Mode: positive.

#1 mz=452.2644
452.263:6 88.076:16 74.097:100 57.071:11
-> Best ion formula, uncertain: C24H38NO7+. Confidence 0.83. Observed at 6.9 min.
Assigned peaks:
- 452.263: precursor
- 88.076: C4H10NO+
- 74.097: C4H12N+
- 57.071: C4H9+

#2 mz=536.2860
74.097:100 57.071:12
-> Best ion formula, uncertain: C28H42NO9+. Confidence 0.52. Observed at 6.9 min.
Assigned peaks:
- 74.097: C4H12N+
- 57.071: C4H9+

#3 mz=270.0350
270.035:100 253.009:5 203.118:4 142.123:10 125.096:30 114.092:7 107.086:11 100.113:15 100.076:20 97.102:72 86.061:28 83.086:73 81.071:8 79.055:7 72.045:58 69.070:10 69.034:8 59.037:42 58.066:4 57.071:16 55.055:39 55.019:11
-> Candidate ion formulas, none certain: C12H13ClNO2S+ (79% of fragment height). The first would be C12H12ClNO2S as [M+H]+. Assuming C12H13ClNO2S+: main product ions: 253.009 C12H10ClO2S+, 107.086 C8H11+, 100.076 C5H10NO+, 86.061 C4H8NO+, 83.086 C6H11+, 81.071 C6H9+, 79.055 C6H7+, 72.045 C3H6NO+, 69.070 C5H9+, 69.034 C4H5O+, 58.066 C3H8N+, 57.071 C4H9+, 55.055 C4H7+, 55.019 C3H3O+. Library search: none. Observed at 6.9 min.

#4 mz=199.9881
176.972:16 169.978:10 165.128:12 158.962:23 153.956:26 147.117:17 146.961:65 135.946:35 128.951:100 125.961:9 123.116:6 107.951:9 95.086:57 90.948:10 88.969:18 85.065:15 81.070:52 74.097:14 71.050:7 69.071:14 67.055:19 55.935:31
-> Probably not a sample metabolite as such: iron adduct ion, FeC5H8N2O3+. Confidence 0.97. Observed at 6.9 min.

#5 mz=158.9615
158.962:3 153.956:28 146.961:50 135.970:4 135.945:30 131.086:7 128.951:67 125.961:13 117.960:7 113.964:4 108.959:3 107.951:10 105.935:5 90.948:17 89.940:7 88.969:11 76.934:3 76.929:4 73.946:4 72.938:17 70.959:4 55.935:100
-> Likely inorganic or metal-containing ion. Confidence 0.80. Observed at 7.2 min.

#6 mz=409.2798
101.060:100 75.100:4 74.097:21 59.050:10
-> Best ion formula, uncertain: C20H41O8+. Confidence 0.73. Observed at 7.2 min.
Assigned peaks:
- 101.060: C5H9O2+
- 59.050: C3H7O+

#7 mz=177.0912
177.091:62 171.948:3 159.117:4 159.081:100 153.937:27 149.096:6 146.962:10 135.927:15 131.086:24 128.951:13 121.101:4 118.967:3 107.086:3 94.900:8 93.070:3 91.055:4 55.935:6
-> Likely formula C11H12O2 ([M+H]+, ion C11H13O2+). Confidence 0.85. Observed at 7.1 min.
Assigned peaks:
- 177.091: precursor
- 159.081: C11H11O+ (H2O lost)
- 149.096: C10H13O+ (CO lost)
- 131.086: C10H11+ (CH2O2 lost)
- 91.055: C7H7+ (C4H6O2 lost)

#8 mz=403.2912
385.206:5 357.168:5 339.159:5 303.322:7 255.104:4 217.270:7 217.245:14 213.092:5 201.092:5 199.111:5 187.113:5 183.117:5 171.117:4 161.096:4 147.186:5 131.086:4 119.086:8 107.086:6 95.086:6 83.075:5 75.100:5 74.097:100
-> Fragments with one fitting formula: 119.086 C9H11+, 107.086 C8H11+, 95.086 C7H11+, 74.097 C4H12N+. Candidate ion formulas, none certain: C19H39N4O5+ (56% of fragment height). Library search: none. Observed at 7.1 min.

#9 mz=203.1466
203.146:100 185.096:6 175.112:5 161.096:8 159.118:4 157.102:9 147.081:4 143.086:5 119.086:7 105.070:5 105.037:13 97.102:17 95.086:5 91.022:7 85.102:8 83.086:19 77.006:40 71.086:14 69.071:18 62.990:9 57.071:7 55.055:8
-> Best ion formula, uncertain: C11H23OS+. Confidence 0.85. Observed at 7.2 min.
Chance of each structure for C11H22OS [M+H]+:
- CCCCCCCCCCC=S=O (in silico) 17%
- none of these 83%
Assigned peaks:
- 203.146: precursor
- 105.037: C4H9OS+ (C7H14 lost)
- 97.102: C7H13+
- 95.086: C7H11+
- 91.022: C3H7OS+
- 85.102: C6H13+
- 83.086: C6H11+
- 77.006: C2H5OS+
- 71.086: C5H11+
- 69.071: C5H9+
- 62.990: CH3OS+
- 57.071: C4H9+
- 55.055: C4H7+

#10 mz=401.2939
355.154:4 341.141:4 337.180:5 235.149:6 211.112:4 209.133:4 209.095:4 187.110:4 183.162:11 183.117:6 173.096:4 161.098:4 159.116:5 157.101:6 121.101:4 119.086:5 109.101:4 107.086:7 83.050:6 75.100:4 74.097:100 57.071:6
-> Fragments with one fitting formula: 119.086 C9H11+, 107.086 C8H11+, 83.050 C5H7O+, 74.097 C4H12N+, 57.071 C4H9+. No formula scored well. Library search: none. Observed at 7.0 min.

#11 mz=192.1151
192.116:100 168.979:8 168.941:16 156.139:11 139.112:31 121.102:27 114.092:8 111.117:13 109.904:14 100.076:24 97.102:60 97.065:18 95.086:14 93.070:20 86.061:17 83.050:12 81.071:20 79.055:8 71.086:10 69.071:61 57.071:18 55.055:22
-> Losses from the precursor: HCl to 156.139. Fragments with one fitting formula: 156.139 C9H18NO+, 139.112 C9H15O+, 121.102 C9H13+, 114.092 C6H12NO+, 111.117 C8H15+, 100.076 C5H10NO+, 97.102 C7H13+, 97.065 C6H9O+, 95.086 C7H11+, 93.070 C7H9+, 86.061 C4H8NO+, 83.050 C5H7O+, 81.071 C6H9+, 79.055 C6H7+, 71.086 C5H11+, 69.071 C5H9+, 57.071 C4H9+, 55.055 C4H7+. No formula scored well. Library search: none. Observed at 6.9 min.

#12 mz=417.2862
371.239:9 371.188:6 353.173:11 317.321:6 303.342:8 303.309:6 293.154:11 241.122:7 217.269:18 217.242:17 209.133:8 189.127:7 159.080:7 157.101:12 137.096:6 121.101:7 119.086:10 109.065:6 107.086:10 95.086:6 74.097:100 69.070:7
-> Fragments with one fitting formula: 157.101 C12H13+, 137.096 C9H13O+, 121.101 C9H13+, 119.086 C9H11+, 109.065 C7H9O+, 107.086 C8H11+, 95.086 C7H11+, 74.097 C4H12N+, 69.070 C5H9+. Candidate ion formulas, none certain: C23H37N4O3+ (61% of fragment height). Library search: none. Observed at 6.9 min.

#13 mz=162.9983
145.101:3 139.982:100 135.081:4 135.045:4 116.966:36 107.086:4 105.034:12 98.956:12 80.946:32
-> Likely inorganic or metal-containing ion. This scan alone may not settle the call. Confidence 0.78. Observed at 7.2 min.

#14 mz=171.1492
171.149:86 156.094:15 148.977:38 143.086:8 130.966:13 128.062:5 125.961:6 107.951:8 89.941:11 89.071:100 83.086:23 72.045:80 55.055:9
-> Tentatively 3-Cyclohexyl-1,1-dimethylurea, CN(C)C(=O)NC1CCCCC1 (C9H18N2O, [M+H]+). Confidence 0.55. Observed at 7.0 min.
Chance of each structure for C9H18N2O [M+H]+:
- 3-Cyclohexyl-1,1-dimethylurea, CN(C)C(=O)NC1CCCCC1 55%
- none of these 45%
Assigned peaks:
- 171.149: precursor
- 89.071: C3H9N2O+ (C6H10 lost)
- 83.086: C6H11+ (C3H8N2O lost)
- 72.045: C3H6NO+ (C6H13N lost)
- 55.055: C4H7+

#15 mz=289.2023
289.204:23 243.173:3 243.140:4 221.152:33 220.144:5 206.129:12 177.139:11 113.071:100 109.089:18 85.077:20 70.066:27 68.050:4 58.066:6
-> Fragments with one fitting formula: 113.071 C5H9N2O+, 85.077 C4H9N2+, 70.066 C4H8N+. Candidate ion formulas, none certain: C16H25N4O+ (77% of fragment height). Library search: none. Observed at 7.0 min.

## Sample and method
Source given for the study: environmental samples
MS platform: Q Exactive HF
Preparation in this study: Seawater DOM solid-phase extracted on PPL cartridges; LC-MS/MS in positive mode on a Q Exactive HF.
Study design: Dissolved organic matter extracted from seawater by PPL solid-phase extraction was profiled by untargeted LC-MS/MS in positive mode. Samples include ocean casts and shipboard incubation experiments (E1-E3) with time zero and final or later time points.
Sample: method: LC-MS/MS positive mode, Q Exactive HF; extract: PPL solid-phase extraction; material: seawater dissolved organic matter; setting: ocean cast 12
Study: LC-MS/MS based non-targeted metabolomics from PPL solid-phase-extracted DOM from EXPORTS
Keywords: DOM, LC-MS/MS
Accession: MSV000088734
